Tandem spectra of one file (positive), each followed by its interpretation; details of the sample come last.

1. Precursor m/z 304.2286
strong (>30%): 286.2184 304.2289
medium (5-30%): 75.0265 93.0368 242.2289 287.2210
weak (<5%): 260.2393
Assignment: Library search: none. Tentative formulas, best first: C16H34NO2S+ (score 0.46, explains 73%). Losses from the precursor: H2O to 286.2184. Retention time: 11.0 min.

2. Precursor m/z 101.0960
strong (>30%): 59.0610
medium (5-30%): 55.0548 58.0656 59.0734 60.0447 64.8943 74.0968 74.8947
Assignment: Tentative composition C6H13O+. A better scan would help confirm this. Some main peaks are unassigned, so the spectrum may be mixed. Retention time: 11.0 min.

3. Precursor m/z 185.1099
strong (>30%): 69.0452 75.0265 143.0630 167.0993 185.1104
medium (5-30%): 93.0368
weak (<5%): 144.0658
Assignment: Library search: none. No confident formula. Losses from the precursor: H2O to 167.0993, C3H6 to 143.0630. Low-mass fragments fit 69.0452 C3H5N2+. Retention time: 10.9 min.

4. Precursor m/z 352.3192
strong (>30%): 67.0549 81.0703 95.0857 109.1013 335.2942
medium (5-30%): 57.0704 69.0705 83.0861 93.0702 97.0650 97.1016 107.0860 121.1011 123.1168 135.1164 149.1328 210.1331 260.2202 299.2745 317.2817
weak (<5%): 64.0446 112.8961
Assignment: Ion C22H42NO2+, likely [M+NH4]+ of C22H38O2; structure open. Class: Fatty Acyls. Retention time: 11.0 min.
Peak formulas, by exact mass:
- 57.0704 = C4H9+
- 67.0549 = C5H7+
- 69.0705 = C5H9+
- 81.0703 = C6H9+
- 83.0861 = C6H11+
- 93.0702 = C7H9+
- 95.0857 = C7H11+
- 97.0650 = C6H9O+
- 97.1016 = C7H13+
- 107.0860 = C8H11+
- 109.1013 = C8H13+
- 121.1011 = C9H13+
- 123.1168 = C9H15+
- 135.1164 = C10H15+
- 149.1328 = C11H17+
- 335.2942 = C22H39O2+ (NH3 lost)

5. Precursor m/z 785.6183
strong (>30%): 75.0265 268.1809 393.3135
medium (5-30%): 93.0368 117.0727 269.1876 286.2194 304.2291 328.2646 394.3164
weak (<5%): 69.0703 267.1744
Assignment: Tentative composition C56H81O2+. A better scan would help confirm this. Retention time: 11.0 min.
Peak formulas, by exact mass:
- 69.0703 = C5H9+
- 267.1744 = C19H23O+
- 268.1809 = C19H24O+•
- 393.3135 = C28H41O+

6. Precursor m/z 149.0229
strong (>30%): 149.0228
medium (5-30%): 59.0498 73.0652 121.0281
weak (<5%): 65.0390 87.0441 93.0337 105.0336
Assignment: Composition C8H5O3+; not identified further. Retention time: 11.0 min.

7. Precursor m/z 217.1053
strong (>30%): 155.0696 217.1044
medium (5-30%): 69.0704 111.0439 111.1171 173.0801
weak (<5%): 83.0495 89.0596 93.0326 143.1799 160.2079
Assignment: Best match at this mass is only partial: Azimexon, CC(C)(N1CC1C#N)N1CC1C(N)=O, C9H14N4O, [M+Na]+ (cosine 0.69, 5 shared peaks). Tentative formulas, best first: C10H17O5+ (score 0.47, explains 89%); C9H14N4NaO+ (score 0.42, explains 60%). Low-mass fragments fit 111.0439 C6H7O2+, 89.0596 C4H9O2+. Retention time: 10.9 min.

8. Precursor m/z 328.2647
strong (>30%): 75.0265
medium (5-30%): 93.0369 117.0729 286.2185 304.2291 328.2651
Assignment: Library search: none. Tentative formulas, best first: C19H38NOS+ (score 0.33, explains 68%). Losses from the precursor: C3H6 to 286.2185. Retention time: 11.0 min.

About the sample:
Listed for the study as a whole: Bacteria, Fungi
Acquired on: Q Exactive Plus
Material: building material coupon swab
Setting: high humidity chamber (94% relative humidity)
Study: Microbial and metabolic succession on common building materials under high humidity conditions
Tags: metabolomics, built environment
